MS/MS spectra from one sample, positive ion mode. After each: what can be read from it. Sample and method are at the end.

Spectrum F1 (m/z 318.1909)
**STRONG (>40%)** 89.060 [C4H9O2+],111.080 [C7H11O+],113.060 [C6H9O2+]
**MEDIUM (10-40%)** 55.055 [C4H7+],69.070 [C5H9+],80.948,83.086 [C6H11+],95.086 [C7H11+],97.065 [C6H9O+],99.080 [C6H11O+],121.101 [C9H13+],123.080 [C8H11O+],133.085,167.107 [C10H15O2+]
Assignment: C15H28NO6+; most likely C15H24O6 as [M+NH4]+. No structure assigned. (p = 0.82). Retention 3.4 min.

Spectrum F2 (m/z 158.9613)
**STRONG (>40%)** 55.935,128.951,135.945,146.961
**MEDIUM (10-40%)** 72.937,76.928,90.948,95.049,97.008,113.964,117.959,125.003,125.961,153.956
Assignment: Likely inorganic or metal-containing ion. (p = 0.80). Retention 3.4 min.

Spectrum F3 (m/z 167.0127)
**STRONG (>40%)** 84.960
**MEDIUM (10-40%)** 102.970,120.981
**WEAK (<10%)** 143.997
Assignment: Likely inorganic or metal-containing ion. (p = 0.80). Retention 3.4 min.

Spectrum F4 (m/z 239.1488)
**STRONG (>40%)** 89.060 [C4H9O2+]
**MEDIUM (10-40%)** 73.029 [C3H5O2+],133.086,157.170
**WEAK (<10%)** 195.123 [C8H19O5+ (loss of C2H4O)],239.148 [C10H23O6+ precursor]
Assignment: Likely pentaethylene glycol, OCCOCCOCCOCCOCCO (C10H22O6, [M+H]+). Class: Organooxygen compounds. (p = 0.87). Retention 3.2 min.
Ranked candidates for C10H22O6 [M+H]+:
  pentaethylene glycol, OCCOCCOCCOCCOCCO (0.87)
  other (0.13)

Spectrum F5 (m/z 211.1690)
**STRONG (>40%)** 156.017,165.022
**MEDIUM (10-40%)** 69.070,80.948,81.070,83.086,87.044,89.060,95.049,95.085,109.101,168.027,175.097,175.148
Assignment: Composition C13H23O2+; not identified further. Much of the strong signal is not assigned to this ion. Retention 3.3 min.

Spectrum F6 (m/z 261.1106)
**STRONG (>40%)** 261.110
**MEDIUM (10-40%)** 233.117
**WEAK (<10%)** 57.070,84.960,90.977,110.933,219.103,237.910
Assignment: Tentative composition C13H18NaO4+. A better scan would help confirm this. Retention 3.0 min.

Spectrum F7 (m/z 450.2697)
**STRONG (>40%)** 125.096 [C8H13O+],189.112 [C9H17O4+],227.128 [C12H19O4+],415.232 [C21H35O8+ (loss of H2O + NH3)]
**MEDIUM (10-40%)** 97.102 [C7H13+],245.139 [C12H21O5+],397.223 [C21H33O7+ (loss of 2 H2O + NH3)]
**WEAK (<10%)** 80.948,92.869,107.086 [C8H11+],171.102 [C9H15O3+],416.236
Assignment: Tentative composition C21H40NO9+. Retention 3.2 min.

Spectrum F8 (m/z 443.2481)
**STRONG (>40%)** 73.029 [C3H5O2+],89.060 [C4H9O2+]
**MEDIUM (10-40%)** 133.086
**WEAK (<10%)** 80.948,87.044 [C4H7O2+],177.113 [C8H17O4+]
Assignment: C19H39O11+; most likely C19H38O11 as [M+H]+. No structure assigned. (p = 0.76). Retention 3.3 min.
Ranked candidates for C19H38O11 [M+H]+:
  O=COCCOCCOCCOCCOCCOCCOCCOCCOCCO (in silico) (0.17)
  O=C(O)CCOCCOCCOCCOCCOCCOCCOCCOCCO (0.05)
  other (0.78)

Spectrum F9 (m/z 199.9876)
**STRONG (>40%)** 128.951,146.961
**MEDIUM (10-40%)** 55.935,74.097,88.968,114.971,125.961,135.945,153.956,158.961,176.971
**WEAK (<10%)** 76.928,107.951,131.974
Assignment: Likely inorganic or metal-containing ion. (p = 0.80). Retention 3.2 min.

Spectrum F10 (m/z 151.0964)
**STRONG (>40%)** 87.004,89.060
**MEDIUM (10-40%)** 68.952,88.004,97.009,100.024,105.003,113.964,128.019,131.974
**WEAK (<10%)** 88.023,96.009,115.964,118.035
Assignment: Likely Triethylene glycol, OCCOCCOCCO (C6H14O4, [M+H]+). Much of the strong signal is not assigned to this ion. Retention 3.5 min.

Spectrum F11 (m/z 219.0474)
**STRONG (>40%)** 95.049 [C6H7O+],141.000 [C6H5O2S+ (loss of C6H6)],219.047 [C12H11O2S+ precursor]
**MEDIUM (10-40%)** 87.044 [C4H7O2+],105.045
**WEAK (<10%)** 53.039 [C4H5+],77.039 [C6H5+ phenyl]
Assignment: Likely Diphenylsulfone, O=S(=O)(c1ccccc1)c1ccccc1 (C12H10O2S, [M+H]+). (p = 0.89). Retention 3.4 min.
Ranked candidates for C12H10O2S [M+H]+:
  Diphenylsulfone, O=S(=O)(c1ccccc1)c1ccccc1 (0.89)
  other (0.11)

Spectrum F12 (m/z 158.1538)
**STRONG (>40%)** 102.091 [C5H12NO+ (loss of C4H8)],158.154 [C9H20NO+ precursor]
**MEDIUM (10-40%)** 55.935,57.070 [C4H9+],128.951
**WEAK (<10%)** 76.928,97.008,106.992,107.950,125.003,125.961,135.945,146.961,153.956
Assignment: C9H20NO+; most likely C9H19NO as [M+H]+. No structure assigned. (p = 0.89). Retention 3.3 min.
Ranked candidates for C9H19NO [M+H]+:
  3-methyl-N-(2-methylpropyl)butanamide, CC(C)CNC(=O)CC(C)C (0.06)
  N-(2-methylpropyl)pentanamide, CCCCC(=O)NCC(C)C (0.06)
  N,N-dibutylformamide, CCCCN(C=O)CCCC (0.05)
  other (0.83)

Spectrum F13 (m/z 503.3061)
**STRONG (>40%)** 89.060 [C4H9O2+],133.086
**MEDIUM (10-40%)** 73.029 [C3H5O2+],87.044 [C4H7O2+],177.112 [C8H17O4+]
Assignment: Tentatively undecaethylene glycol, OCCOCCOCCOCCOCCOCCOCCOCCOCCOCCOCCO (C22H46O12, [M+H]+). (p = 0.58). Retention 3.2 min.
Ranked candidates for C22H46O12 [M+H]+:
  undecaethylene glycol, OCCOCCOCCOCCOCCOCCOCCOCCOCCOCCOCCO (0.58)
  other (0.42)

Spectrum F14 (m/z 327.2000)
**STRONG (>40%)** 89.060 [C4H9O2+],133.086
**MEDIUM (10-40%)** 73.029 [C3H5O2+],177.112 [C8H17O4+]
**WEAK (<10%)** 87.044 [C4H7O2+],283.175 [C12H27O7+ (loss of C2H4O)],327.201 [C14H31O8+ precursor]
Assignment: Likely heptaethylene glycol, OCCOCCOCCOCCOCCOCCOCCO (C14H30O8, [M+H]+). (p = 0.74). Retention 3.4 min.
Ranked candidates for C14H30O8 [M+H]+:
  heptaethylene glycol, OCCOCCOCCOCCOCCOCCOCCO (0.74)
  other (0.26)

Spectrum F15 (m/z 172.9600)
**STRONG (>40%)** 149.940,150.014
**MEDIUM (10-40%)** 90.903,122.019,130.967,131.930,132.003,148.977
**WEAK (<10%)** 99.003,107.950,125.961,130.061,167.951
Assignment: Likely inorganic or metal-containing ion. (p = 0.80). Retention 3.2 min.

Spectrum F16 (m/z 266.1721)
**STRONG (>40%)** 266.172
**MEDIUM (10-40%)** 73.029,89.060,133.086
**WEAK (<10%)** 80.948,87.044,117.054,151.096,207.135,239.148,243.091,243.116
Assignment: Low-mass fragments fit 117.054 C5H9O3+, 89.060 C4H9O2+, 87.044 C4H7O2+, 73.029 C3H5O2+. Tentative formulas, best first: C13H25NNaO3+ 0.08. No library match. Retention 3.0 min.

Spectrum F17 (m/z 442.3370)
**STRONG (>40%)** 59.050 [C3H7O+],117.091 [C6H13O2+]
**MEDIUM (10-40%)** 73.029 [C3H5O2+],89.060 [C4H9O2+],133.086,175.133 [C9H19O3+]
**WEAK (<10%)** 57.034 [C3H5O+]
Assignment: Tentatively PPG (7), CC(O)COC(C)COC(C)COC(C)COC(C)COC(C)COC(C)CO (C21H44O8, [M+NH4]+). (p = 0.63). Retention 3.0 min.
Ranked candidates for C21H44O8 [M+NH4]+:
  PPG (7), CC(O)COC(C)COC(C)COC(C)COC(C)COC(C)COC(C)CO (0.63)
  CC(O)COCC(C)OCC(C)OCC(C)OCC(C)OCC(C)OCC(C)O (0.06)
  other (0.31)

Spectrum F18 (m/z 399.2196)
**STRONG (>40%)** 73.029 [C3H5O2+],89.060 [C4H9O2+],133.086
**MEDIUM (10-40%)** 67.055 [C5H7+],109.101 [C8H13+],125.096 [C8H13O+]
**WEAK (<10%)** 55.055 [C4H7+],71.086 [C5H11+],97.101 [C7H13+],101.060 [C5H9O2+],177.112 [C8H17O4+],189.112 [C9H17O4+],227.128
Assignment: Tentative composition C17H35O10+. A better scan would help confirm this. (p = 0.69). Retention 3.4 min.
Ranked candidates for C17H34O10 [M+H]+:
  O=COCCOCCOCCOCCOCCOCCOCCOCCO (in silico) (0.10)
  O=C(O)CCOCCOCCOCCOCCOCCOCCOCCO (0.09)
  other (0.81)

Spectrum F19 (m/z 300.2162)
**STRONG (>40%)** 89.060,133.086,283.175
**MEDIUM (10-40%)** 177.112
**WEAK (<10%)** 87.044 [C4H7O2+]
Assignment: C16H30NO4+; most likely C16H26O4 as [M+NH4]+. No structure assigned. A better scan would help confirm this. (p = 0.71). Retention 3.3 min.

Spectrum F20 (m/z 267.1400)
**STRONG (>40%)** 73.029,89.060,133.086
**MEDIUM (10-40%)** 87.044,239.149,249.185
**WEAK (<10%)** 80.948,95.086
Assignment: Low-mass fragments fit 95.086 C7H11+, 89.060 C4H9O2+, 87.044 C4H7O2+, 73.029 C3H5O2+. No formula scored well. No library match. Retention 3.6 min.

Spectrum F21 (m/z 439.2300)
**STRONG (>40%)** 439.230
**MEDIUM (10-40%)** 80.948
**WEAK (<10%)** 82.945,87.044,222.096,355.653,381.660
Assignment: Composition C21H36NaO8+; not identified further. A better scan would help confirm this. Retention 3.5 min.

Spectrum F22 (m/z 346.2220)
**STRONG (>40%)** 89.060 [C4H9O2+],97.065 [C6H9O+],99.044 [C5H7O2+],113.060 [C6H9O2+]
**MEDIUM (10-40%)** 59.050 [C3H7O+],67.055 [C5H7+],69.070 [C5H9+],80.948,95.086 [C7H11+],101.060 [C5H9O2+],111.080 [C7H11O+],115.075 [C6H11O2+],133.086,242.239
Assignment: C17H32NO6+; most likely C17H28O6 as [M+NH4]+. No structure assigned. (p = 0.83). Retention 3.4 min.
Ranked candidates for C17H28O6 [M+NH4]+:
  C=CCOCC(COCC=C)(COCC1CO1)COCC1CO1 (0.10)
  other (0.90)

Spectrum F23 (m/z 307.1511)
**STRONG (>40%)** 87.044 [C4H7O2+],193.083 [C9H14NaO3+],307.151 [C15H24NaO5+ precursor]
**MEDIUM (10-40%)** 80.948,123.042 [C5H8NaO2+],247.131 [C13H20NaO3+ (loss of C2H4O2)]
**WEAK (<10%)** 59.050 [C3H7O+],73.029 [C3H5O2+],73.065 [C4H9O+],131.070 [C6H11O3+],137.931,234.260,244.063
Assignment: Tentative composition C15H24NaO5+. (p = 0.81). Retention 3.1 min.

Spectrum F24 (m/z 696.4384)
**STRONG (>40%)** 89.060 [C4H9O2+],133.086
**MEDIUM (10-40%)** 87.044 [C4H7O2+],177.113 [C8H17O4+]
**WEAK (<10%)** 131.071 [C6H11O3+]
Assignment: Likely HO-PEG15-OH, OCCOCCOCCOCCOCCOCCOCCOCCOCCOCCOCCOCCOCCOCCOCCO (C30H62O16, [M+NH4]+). Class: Organooxygen compounds. (p = 0.89). Retention 3.4 min.
Ranked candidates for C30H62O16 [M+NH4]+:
  HO-PEG15-OH, OCCOCCOCCOCCOCCOCCOCCOCCOCCOCCOCCOCCOCCOCCOCCO (0.89)
  other (0.11)

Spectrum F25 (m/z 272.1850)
**STRONG (>40%)** 97.065 [C6H9O+],99.044 [C5H7O2+]
**MEDIUM (10-40%)** 95.085 [C7H11+],101.060 [C5H9O2+],109.101 [C8H13+],115.075 [C6H11O2+],123.080 [C8H11O+],137.096 [C9H13O+],157.086 [C8H13O3+],192.911
**WEAK (<10%)** 69.070 [C5H9+],84.960,149.133 [C11H17+],248.900
Assignment: Composition C14H26NO4+; not identified further. Class: Carboxylic acids and derivatives. A better scan would help confirm this. (p = 0.93). Retention 3.1 min.

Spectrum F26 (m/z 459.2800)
**STRONG (>40%)** 89.060 [C4H9O2+],133.086
**MEDIUM (10-40%)** 73.029 [C3H5O2+],87.044 [C4H7O2+],177.112 [C8H17O4+]
Assignment: Tentatively decaethylene glycol, OCCOCCOCCOCCOCCOCCOCCOCCOCCOCCO (C20H42O11, [M+H]+). (p = 0.66). Retention 3.4 min.
Ranked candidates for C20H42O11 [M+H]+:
  decaethylene glycol, OCCOCCOCCOCCOCCOCCOCCOCCOCCOCCO (0.66)
  other (0.34)

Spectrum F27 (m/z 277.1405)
**STRONG (>40%)** 123.042 [C5H8NaO2+]
**MEDIUM (10-40%)** 165.052 [C7H10NaO3+],277.141 [C14H22NaO4+ precursor]
**WEAK (<10%)** 213.923,230.881
Assignment: C14H22NaO4+; most likely C14H22O4 as [M+Na]+. No structure assigned. (p = 0.87). Retention 3.1 min.

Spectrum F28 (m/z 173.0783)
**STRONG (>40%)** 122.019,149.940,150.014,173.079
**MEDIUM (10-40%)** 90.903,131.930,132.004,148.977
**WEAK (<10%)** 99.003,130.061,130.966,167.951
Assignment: Tentative composition C6H14NaO4+. A better scan would help confirm this. Much of the strong signal is not assigned to this ion. Retention 3.5 min.

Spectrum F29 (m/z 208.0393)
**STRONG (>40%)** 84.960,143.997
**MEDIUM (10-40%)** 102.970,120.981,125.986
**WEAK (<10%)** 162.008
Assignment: Likely calcium adduct ion: CaC7H10N3O2+. (p = 0.80). Retention 3.1 min.

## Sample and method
Source given for the study: environmental samples
Acquired on: Q Exactive
Preparation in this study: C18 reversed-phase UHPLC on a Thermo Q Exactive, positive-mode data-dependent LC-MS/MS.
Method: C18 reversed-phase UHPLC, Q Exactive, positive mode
Data set: EMP 500 Metabolomics
MassIVE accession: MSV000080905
